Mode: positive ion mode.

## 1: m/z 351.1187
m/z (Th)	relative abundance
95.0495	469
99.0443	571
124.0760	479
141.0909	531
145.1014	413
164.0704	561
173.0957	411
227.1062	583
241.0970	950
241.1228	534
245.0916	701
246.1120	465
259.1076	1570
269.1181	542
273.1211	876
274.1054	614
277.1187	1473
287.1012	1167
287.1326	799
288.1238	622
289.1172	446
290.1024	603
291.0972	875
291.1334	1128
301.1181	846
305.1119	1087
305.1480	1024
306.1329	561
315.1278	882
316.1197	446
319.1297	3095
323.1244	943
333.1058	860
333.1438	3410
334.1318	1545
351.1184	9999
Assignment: Ion formula probably C16H19N2O7+. Retention 3.7 min.

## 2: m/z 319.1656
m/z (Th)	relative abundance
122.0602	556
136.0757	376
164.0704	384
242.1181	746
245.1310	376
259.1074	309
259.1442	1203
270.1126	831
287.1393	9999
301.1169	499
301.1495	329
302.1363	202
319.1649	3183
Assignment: Ion C17H23N2O4+, likely [M+H]+ of C17H22N2O4; structure open. Confidence 0.86. Retention 4.7 min.

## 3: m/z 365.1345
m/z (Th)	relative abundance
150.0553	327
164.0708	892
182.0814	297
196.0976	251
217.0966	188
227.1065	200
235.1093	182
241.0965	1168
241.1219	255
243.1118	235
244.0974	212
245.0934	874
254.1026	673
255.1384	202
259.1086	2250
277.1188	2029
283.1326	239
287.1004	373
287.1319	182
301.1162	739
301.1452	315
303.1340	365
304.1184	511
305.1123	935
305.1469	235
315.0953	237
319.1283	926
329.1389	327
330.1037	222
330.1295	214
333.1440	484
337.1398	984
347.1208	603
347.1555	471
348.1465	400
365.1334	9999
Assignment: Ion formula probably C17H21N2O7+. Confidence 0.70. Retention 4.7 min.

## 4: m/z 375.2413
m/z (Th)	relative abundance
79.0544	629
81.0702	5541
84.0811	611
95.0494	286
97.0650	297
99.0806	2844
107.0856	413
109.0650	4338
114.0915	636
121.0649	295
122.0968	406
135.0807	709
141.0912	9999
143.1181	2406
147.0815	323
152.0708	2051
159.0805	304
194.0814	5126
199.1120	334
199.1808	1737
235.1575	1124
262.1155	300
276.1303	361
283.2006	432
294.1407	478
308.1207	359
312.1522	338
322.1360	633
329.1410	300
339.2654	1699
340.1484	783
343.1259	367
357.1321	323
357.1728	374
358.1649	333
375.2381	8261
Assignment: Neutral losses: HCl to 339.2654. Low-mass fragments fit 143.1181 C7H15N2O+, 141.0912 C8H13O2+, 109.0650 C7H9O+, 99.0806 C6H11O+, 81.0702 C6H9+. Retention 5.2 min.

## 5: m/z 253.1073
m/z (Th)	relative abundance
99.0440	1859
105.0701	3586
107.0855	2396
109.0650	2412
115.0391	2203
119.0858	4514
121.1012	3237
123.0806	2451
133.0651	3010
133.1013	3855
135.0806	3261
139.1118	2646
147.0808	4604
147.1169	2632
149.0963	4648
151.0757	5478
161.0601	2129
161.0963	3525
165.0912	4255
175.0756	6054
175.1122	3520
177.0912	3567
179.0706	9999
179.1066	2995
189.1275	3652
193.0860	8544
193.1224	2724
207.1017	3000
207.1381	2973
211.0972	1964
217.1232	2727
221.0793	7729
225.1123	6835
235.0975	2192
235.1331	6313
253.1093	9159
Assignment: Neutral losses: CO to 225.1123, CH2O2 to 207.1017, C2H4O2 to 193.0860, C2H2O3 to 179.1066. Low-mass fragments fit 165.0912 C10H13O2+, 151.0757 C9H11O2+, 149.0963 C10H13O+, 133.1013 C10H13+, 119.0858 C9H11+. Retention 5.9 min.

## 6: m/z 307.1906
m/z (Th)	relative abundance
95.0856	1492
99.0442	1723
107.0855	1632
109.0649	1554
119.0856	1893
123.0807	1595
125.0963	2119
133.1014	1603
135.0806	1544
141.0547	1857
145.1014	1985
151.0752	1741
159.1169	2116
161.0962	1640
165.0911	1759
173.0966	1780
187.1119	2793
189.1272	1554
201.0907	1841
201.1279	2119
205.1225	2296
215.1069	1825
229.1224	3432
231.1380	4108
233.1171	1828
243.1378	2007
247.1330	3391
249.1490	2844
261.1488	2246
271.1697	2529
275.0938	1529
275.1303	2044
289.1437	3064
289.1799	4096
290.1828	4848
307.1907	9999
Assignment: Ion C18H27O4+, likely [M+H]+ of C18H26O4; structure open. Confidence 0.71. Retention 7.1 min.
Structure candidates for C18H26O4 [M+H]+, most likely first: CC(C=CC1(O)C(C)=C(C(C)C)C(=O)CC1(C)C)=CC(=O)O: 0.08 | Libertalide N, CC1CCC2C(C1)CC1OCC(=CC=O)C(=O)C2(C)C1(C)O: 0.04 | none of these: 0.88

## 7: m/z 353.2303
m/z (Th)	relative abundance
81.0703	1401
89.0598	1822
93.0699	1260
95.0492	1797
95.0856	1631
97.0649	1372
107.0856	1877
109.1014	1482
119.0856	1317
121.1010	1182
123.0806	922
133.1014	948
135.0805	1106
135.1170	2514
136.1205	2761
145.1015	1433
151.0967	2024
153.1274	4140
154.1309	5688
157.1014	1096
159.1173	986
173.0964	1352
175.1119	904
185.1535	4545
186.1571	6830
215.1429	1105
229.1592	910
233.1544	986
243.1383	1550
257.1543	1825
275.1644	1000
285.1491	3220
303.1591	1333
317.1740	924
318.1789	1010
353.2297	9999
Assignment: Ion C18H34NaO5+, likely [M+Na]+ of C18H34O5; structure open. Another ion of the same compound would help confirm this. Confidence 0.88. Retention 9.0 min.

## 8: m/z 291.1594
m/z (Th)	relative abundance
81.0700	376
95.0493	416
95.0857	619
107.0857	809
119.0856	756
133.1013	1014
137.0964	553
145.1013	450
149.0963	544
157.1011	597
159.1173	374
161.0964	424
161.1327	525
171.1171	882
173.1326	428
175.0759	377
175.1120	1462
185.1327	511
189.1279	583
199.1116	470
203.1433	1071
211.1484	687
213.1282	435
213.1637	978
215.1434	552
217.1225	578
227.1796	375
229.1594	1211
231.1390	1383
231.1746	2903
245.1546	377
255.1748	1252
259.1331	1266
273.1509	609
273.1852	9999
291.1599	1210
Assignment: Composition C17H23O4+; not identified further. Retention 9.0 min.

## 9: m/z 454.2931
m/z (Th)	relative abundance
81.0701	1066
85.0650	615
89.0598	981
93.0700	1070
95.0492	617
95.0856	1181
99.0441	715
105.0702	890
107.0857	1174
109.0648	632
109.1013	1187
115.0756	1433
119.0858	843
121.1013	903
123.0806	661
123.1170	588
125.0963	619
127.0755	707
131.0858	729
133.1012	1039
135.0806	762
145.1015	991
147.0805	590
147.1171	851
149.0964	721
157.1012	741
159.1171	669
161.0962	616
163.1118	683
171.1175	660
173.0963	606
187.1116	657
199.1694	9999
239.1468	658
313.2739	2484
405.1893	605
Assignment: Composition C21H45NO7P+; not identified further. Class: Glycerophospholipids. This scan alone may not settle the call. Confidence 0.98. Retention 9.9 min.

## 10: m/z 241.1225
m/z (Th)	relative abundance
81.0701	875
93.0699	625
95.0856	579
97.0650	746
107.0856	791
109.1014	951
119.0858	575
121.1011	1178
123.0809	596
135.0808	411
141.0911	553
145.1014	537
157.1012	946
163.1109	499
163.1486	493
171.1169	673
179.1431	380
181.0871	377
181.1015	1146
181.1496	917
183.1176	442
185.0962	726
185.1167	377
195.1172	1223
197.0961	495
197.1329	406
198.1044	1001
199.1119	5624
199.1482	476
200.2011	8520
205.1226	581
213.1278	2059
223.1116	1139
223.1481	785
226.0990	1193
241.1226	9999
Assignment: Composition C16H17O2+; not identified further. Confidence 1.00. Retention 10.0 min.

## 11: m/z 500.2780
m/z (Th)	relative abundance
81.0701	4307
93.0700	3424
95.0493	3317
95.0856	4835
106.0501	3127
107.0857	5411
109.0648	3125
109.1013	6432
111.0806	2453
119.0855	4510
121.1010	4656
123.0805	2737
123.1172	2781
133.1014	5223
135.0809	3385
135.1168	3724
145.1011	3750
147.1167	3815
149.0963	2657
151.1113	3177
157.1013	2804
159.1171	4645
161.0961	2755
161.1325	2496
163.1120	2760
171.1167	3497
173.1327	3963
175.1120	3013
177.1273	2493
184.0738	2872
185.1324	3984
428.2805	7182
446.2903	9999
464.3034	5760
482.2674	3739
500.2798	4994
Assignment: Neutral losses: H2O to 482.2674. Low-mass fragments fit 133.1014 C10H13+, 121.1010 C9H13+, 109.1013 C8H13+, 107.0857 C8H11+, 95.0856 C7H11+. Retention 10.1 min.

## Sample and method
Source given for the study: Ocean Environmental Samples
MS platform: Q Exactive
Run details: method: Q Exactive
Title: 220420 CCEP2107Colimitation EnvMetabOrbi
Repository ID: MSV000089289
